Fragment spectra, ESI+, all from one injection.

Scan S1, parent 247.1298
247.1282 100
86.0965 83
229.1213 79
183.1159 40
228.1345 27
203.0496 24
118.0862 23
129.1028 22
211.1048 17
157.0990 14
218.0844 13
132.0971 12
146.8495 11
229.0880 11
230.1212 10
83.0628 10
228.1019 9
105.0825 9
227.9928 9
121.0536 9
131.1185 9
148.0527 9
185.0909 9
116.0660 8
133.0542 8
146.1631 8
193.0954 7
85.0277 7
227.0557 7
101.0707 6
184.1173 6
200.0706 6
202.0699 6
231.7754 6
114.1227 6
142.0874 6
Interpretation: Best ion formula, uncertain: C10H19N2O5+. It comes off at 0.6 min.
Annotated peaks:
- 85.0277 C4H5O2+
- 86.0965 C5H12N+
- 101.0707 C4H9N2O+
- 118.0862 C5H12NO2+
- 129.1028 C6H13N2O+
- 131.1185 C6H15N2O+
- 142.0874 C7H12NO2+
- 157.0990 C7H13N2O2+
- 185.0909 C8H13N2O3+
- 202.0699 C8H12NO5+
- 229.1213 C10H17N2O4+
- 247.1282 precursor

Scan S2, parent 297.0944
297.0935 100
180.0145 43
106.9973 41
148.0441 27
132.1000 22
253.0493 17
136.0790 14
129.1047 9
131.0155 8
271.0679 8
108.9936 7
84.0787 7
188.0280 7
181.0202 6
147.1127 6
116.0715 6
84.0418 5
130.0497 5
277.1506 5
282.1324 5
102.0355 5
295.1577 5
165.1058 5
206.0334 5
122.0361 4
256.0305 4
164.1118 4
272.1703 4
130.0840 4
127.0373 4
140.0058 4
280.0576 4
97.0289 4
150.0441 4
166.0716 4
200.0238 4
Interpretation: Tentatively Penicillamine disulfide, CC(C)(SSC(C)(C)C(N)C(=O)O)C(N)C(=O)O (C10H20N2O4S2, [M+H]+). Class: Carboxylic acids and derivatives. It comes off at 0.6 min.
Ranked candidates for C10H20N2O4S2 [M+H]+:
- Penicillamine disulfide, CC(C)(SSC(C)(C)C(N)C(=O)O)C(N)C(=O)O: 61%
- other: 39%
Annotated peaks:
- 97.0289 C5H5O2+
- 102.0355 C7H4N+
- 106.9973 C3H7S2+
- 116.0715 C5H10NO2+
- 130.0497 C5H8NO3+
- 131.0155 C5H7O2S+
- 136.0790 C5H14NOS+
- 147.1127 C6H15N2O2+
- 148.0441 C5H10NO2S+
- 164.1118 C7H18NOS+
- 165.1058 C6H17N2OS+
- 166.0716 C6H16NS2+
- 180.0145 C5H10NO2S2+
- 297.0935 precursor

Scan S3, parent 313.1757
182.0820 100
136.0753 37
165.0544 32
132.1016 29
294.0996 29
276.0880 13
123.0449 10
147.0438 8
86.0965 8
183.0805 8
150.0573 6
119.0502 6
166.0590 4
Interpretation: By mass alone: 86.0965 C5H12N+. Candidate ion formulas, none certain: C15H25N2O5+ (score 0.27, explains 70%). It comes off at 0.6 min.

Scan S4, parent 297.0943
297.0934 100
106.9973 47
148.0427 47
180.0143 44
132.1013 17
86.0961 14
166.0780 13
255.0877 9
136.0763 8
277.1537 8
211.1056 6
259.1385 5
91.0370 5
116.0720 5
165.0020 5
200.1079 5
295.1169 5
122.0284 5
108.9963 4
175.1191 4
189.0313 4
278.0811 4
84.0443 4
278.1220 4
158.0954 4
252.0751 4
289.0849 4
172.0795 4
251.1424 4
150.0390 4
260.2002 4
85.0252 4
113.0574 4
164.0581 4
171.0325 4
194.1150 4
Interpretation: Tentatively Penicillamine disulfide, CC(C)(SSC(C)(C)C(N)C(=O)O)C(N)C(=O)O (C10H20N2O4S2, [M+H]+). Class: Carboxylic acids and derivatives. It comes off at 0.6 min.
Ranked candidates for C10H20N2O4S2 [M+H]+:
- Penicillamine disulfide, CC(C)(SSC(C)(C)C(N)C(=O)O)C(N)C(=O)O: 61%
- other: 39%
Annotated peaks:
- 84.0443 C4H6NO+
- 86.0961 C5H12N+
- 106.9973 C3H7S2+
- 108.9963 C2H5O3S+
- 116.0720 C5H10NO2+
- 122.0284 C3H8NO2S+
- 132.1013 C6H14NO2+
- 136.0763 C8H10NO+
- 148.0427 C5H10NO2S+
- 150.0390 C8H8NS+
- 164.0581 C6H14NS2+
- 172.0795 C8H14NOS+
- 180.0143 C5H10NO2S2+
- 189.0313 C6H9N2O3S+
- 252.0751 C9H18NO3S2+
- 297.0934 precursor

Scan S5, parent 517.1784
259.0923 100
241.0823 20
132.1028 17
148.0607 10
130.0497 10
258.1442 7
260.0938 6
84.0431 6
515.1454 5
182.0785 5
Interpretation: Best ion formula, uncertain: C20H29N4O12+. It comes off at 0.6 min.
Annotated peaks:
- 130.0497 C5H8NO3+
- 132.1028 C6H14NO2+
- 148.0607 C5H10NO4+
- 182.0785 C4H12N3O5+
- 241.0823 C10H13N2O5+
- 258.1442 C11H20N3O4+
- 259.0923 C10H15N2O6+

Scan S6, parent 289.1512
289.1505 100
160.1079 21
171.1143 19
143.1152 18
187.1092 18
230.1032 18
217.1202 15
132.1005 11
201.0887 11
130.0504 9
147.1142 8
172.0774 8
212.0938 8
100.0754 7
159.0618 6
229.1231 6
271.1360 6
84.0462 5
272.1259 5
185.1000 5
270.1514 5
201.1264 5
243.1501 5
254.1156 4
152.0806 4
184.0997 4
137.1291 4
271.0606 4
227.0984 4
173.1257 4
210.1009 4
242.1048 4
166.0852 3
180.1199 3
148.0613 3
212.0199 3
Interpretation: Likely formula C11H20N4O5 ([M+H]+, ion C11H21N4O5+). This scan alone may not settle the call. It comes off at 0.7 min.
Annotated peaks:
- 84.0462 C4H6NO+
- 100.0754 C5H10NO+
- 130.0504 C5H8NO3+
- 147.1142 C6H15N2O2+
- 148.0613 C5H10NO4+
- 152.0806 C7H10N3O+
- 160.1079 C6H14N3O2+
- 171.1143 C8H15N2O2+
- 187.1092 C8H15N2O3+
- 201.0887 C8H13N2O4+
- 212.0938 C10H14NO4+
- 217.1202 C9H17N2O4+
- 230.1032 C10H16NO5+
- 254.1156 C11H16N3O4+
- 272.1259 C11H18N3O5+
- 289.1505 precursor

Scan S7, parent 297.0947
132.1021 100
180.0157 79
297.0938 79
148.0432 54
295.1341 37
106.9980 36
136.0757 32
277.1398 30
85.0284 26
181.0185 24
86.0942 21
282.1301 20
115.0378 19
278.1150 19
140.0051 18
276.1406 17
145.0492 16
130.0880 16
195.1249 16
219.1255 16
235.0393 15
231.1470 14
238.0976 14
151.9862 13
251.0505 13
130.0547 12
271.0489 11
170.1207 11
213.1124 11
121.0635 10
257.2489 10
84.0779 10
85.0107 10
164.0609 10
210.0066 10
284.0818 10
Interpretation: Tentatively Penicillamine disulfide, CC(C)(SSC(C)(C)C(N)C(=O)O)C(N)C(=O)O (C10H20N2O4S2, [M+H]+). This scan alone may not settle the call. It comes off at 0.7 min.
Ranked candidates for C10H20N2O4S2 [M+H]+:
- Penicillamine disulfide, CC(C)(SSC(C)(C)C(N)C(=O)O)C(N)C(=O)O: 57%
- CCOC(=O)C(N)CSSCC(N)C(=O)OCC: 3%
- other: 40%
Annotated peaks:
- 85.0107 C4H5S+
- 85.0284 C4H5O2+
- 106.9980 C3H7S2+
- 115.0378 C5H7O3+
- 121.0635 C8H9O+
- 130.0880 C6H12NO2+
- 132.1021 C6H14NO2+
- 136.0757 C8H10NO+
- 145.0492 C6H9O4+
- 148.0432 C5H10NO2S+
- 180.0157 C5H10NO2S2+
- 251.0505 C8H15N2O3S2+
- 297.0938 precursor

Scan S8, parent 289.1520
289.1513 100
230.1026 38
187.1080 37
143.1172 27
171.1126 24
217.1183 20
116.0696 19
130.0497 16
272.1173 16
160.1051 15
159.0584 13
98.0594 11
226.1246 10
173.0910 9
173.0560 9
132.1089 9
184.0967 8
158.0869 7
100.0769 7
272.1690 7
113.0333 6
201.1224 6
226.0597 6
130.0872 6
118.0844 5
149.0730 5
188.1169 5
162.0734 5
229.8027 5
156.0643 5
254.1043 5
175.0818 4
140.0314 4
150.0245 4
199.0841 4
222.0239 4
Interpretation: Best ion formula, uncertain: C11H21N4O5+. This scan alone may not settle the call. It comes off at 0.7 min.
Annotated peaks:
- 98.0594 C5H8NO+
- 100.0769 C5H10NO+
- 113.0333 C4H5N2O2+
- 130.0497 C5H8NO3+
- 130.0872 C6H12NO2+
- 143.1172 C7H15N2O+
- 149.0730 C8H9N2O+
- 171.1126 C8H15N2O2+
- 173.0560 C6H9N2O4+
- 173.0910 C7H13N2O3+
- 175.0818 C5H11N4O3+
- 184.0967 C9H14NO3+
- 187.1080 C8H15N2O3+
- 199.0841 C7H11N4O3+
- 201.1224 C9H17N2O3+
- 217.1183 C9H17N2O4+
- 230.1026 C10H16NO5+
- 289.1513 precursor

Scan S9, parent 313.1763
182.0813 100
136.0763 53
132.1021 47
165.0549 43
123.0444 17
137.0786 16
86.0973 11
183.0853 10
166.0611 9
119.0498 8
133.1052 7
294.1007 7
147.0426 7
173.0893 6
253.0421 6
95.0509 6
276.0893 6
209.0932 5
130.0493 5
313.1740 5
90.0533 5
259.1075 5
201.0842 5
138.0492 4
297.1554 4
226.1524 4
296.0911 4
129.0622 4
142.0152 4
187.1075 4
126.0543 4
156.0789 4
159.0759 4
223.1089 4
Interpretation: By mass alone: 95.0509 C6H7O+, 86.0973 C5H12N+. It comes off at 0.7 min.

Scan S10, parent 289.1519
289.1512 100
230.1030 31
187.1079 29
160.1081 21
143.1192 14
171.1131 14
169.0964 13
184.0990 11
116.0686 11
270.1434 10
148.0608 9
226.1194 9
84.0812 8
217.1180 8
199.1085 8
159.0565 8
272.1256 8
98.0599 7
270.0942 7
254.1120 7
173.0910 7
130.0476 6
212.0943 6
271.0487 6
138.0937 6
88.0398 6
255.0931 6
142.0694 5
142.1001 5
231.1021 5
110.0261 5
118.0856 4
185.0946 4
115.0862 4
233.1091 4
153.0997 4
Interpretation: Best ion formula, uncertain: C11H21N4O5+. This scan alone may not settle the call. It comes off at 0.7 min.
Annotated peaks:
- 84.0812 C5H10N+
- 88.0398 C3H6NO2+
- 98.0599 C5H8NO+
- 115.0862 C5H11N2O+
- 118.0856 C5H12NO2+
- 143.1192 C7H15N2O+
- 148.0608 C5H10NO4+
- 159.0565 C9H7N2O+
- 160.1081 C6H14N3O2+
- 169.0964 C8H13N2O2+
- 171.1131 C8H15N2O2+
- 173.0910 C7H13N2O3+
- 184.0990 C9H14NO3+
- 187.1079 C8H15N2O3+
- 199.1085 C9H15N2O3+
- 212.0943 C10H14NO4+
- 217.1180 C9H17N2O4+
- 226.1194 C10H16N3O3+
- 230.1030 C10H16NO5+
- 254.1120 C11H16N3O4+
- 272.1256 C11H18N3O5+
- 289.1512 precursor

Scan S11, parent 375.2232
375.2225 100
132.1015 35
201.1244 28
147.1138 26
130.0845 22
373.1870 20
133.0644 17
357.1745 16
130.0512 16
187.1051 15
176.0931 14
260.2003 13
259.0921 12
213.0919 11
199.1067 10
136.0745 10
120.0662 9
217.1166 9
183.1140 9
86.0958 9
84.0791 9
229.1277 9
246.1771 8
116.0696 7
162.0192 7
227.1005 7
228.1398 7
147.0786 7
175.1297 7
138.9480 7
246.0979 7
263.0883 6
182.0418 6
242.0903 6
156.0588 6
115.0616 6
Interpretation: Best ion formula, uncertain: C16H31N4O6+. This scan alone may not settle the call. It comes off at 0.7 min.
Ranked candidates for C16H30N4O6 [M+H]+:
- aspartylisoleucyllysine, CCC(C)C(NC(=O)C(N)CC(=O)O)C(=O)NC(CCCCN)C(=O)O: 13%
- aspartylleucyllysine, CC(C)CC(NC(=O)C(N)CC(=O)O)C(=O)NC(CCCCN)C(=O)O: 5%
- other: 82%
Annotated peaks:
- 86.0958 C5H12N+
- 120.0662 C4H10NO3+
- 130.0512 C5H8NO3+
- 132.1015 C6H14NO2+
- 133.0644 C9H9O+
- 147.1138 C6H15N2O2+
- 176.0931 C7H14NO4+
- 182.0418 C3H8N3O6+
- 183.1140 C9H15N2O2+
- 199.1067 C9H15N2O3+
- 201.1244 C9H17N2O3+
- 213.0919 C14H13O2+
- 217.1166 C9H17N2O4+
- 227.1005 C5H15N4O6+
- 228.1398 C15H18NO+
- 229.1277 C9H17N4O3+
- 246.0979 C10H16NO6+
- 259.0921 C10H15N2O6+
- 375.2225 precursor

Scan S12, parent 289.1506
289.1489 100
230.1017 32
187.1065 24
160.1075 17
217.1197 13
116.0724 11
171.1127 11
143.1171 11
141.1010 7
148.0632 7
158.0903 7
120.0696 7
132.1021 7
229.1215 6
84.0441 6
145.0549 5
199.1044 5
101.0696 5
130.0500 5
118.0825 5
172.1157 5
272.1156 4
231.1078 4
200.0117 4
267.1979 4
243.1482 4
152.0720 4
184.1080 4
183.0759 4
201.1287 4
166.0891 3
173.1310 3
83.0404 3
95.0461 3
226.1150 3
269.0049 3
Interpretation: Likely formula C11H20N4O5 ([M+H]+, ion C11H21N4O5+). This scan alone may not settle the call. It comes off at 0.7 min.
Annotated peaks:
- 84.0441 C4H6NO+
- 101.0696 C4H9N2O+
- 116.0724 C5H10NO2+
- 130.0500 C5H8NO3+
- 132.1021 C6H14NO2+
- 141.1010 C7H13N2O+
- 143.1171 C7H15N2O+
- 152.0720 C8H10NO2+
- 160.1075 C6H14N3O2+
- 171.1127 C8H15N2O2+
- 183.0759 C8H11N2O3+
- 184.1080 C8H14N3O2+
- 187.1065 C8H15N2O3+
- 199.1044 C4H15N4O5+
- 217.1197 C9H17N2O4+
- 230.1017 C10H16NO5+
- 243.1482 C10H19N4O3+
- 289.1489 precursor

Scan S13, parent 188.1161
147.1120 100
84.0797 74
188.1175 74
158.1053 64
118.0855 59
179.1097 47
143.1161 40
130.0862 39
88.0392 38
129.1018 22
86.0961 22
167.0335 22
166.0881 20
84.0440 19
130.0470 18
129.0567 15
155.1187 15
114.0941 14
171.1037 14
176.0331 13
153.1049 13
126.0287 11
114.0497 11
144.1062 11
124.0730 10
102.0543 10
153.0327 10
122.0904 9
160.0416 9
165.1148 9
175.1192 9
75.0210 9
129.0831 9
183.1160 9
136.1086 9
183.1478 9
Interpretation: Losses from the precursor: CH2O to 158.1053. By mass alone: 147.1120 C6H15N2O2+, 118.0855 C5H12NO2+, 86.0961 C5H12N+, 84.0797 C5H10N+. It comes off at 0.7 min.

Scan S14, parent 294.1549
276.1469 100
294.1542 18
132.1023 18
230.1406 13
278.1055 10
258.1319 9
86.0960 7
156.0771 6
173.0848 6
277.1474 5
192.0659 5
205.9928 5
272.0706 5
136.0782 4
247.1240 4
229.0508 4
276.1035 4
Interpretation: Likely formula C12H23NO7 ([M+H]+, ion C12H24NO7+). It comes off at 0.7 min.
Annotated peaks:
- 86.0960 C5H12N+
- 132.1023 C6H14NO2+
- 192.0659 C10H10NO3+
- 230.1406 C11H20NO4+
- 258.1319 C12H20NO5+
- 276.1469 C12H22NO6+
- 294.1542 precursor

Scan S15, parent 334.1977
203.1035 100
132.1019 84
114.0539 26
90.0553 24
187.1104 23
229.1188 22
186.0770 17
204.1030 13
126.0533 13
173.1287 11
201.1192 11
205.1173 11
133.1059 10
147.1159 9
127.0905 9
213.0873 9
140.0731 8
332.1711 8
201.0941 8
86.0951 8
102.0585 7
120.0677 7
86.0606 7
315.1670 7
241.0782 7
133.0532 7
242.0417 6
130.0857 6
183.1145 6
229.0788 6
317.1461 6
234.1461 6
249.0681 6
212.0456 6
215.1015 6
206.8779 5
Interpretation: By mass alone: 90.0553 C3H8NO2+, 86.0951 C5H12N+, 86.0606 C4H8NO+. Candidate ion formulas, none certain: C14H28N3O6+ (score 0.14, explains 70%). It comes off at 0.7 min.

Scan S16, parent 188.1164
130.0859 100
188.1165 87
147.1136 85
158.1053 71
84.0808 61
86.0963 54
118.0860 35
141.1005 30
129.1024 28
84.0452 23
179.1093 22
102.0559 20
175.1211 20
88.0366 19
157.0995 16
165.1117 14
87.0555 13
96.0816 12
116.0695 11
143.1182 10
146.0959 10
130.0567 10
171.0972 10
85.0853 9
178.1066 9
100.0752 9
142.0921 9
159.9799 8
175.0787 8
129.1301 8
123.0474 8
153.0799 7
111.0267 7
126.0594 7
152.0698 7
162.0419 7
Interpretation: Losses from the precursor: CH2O to 158.1053. By mass alone: 118.0860 C5H12NO2+, 116.0695 C5H10NO2+, 96.0816 C6H10N+, 87.0555 C3H7N2O+, 86.0963 C5H12N+, 84.0808 C5H10N+. It comes off at 0.7 min.

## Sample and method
Source: Mus musculus
MS platform: maXis
Study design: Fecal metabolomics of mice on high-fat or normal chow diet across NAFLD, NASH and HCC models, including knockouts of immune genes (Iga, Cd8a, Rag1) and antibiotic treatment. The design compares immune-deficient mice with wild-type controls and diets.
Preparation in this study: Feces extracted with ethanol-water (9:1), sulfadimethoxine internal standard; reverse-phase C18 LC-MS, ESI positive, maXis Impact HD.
Treatment: high-fat diet
Time: 11 months
Strain: C57Bl/6
Method: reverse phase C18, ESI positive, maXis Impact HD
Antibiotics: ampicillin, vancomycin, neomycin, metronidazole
Health: NASH, obesity, HCC, ABX
Material: feces
Extract: ethanol-water (9:1)
Data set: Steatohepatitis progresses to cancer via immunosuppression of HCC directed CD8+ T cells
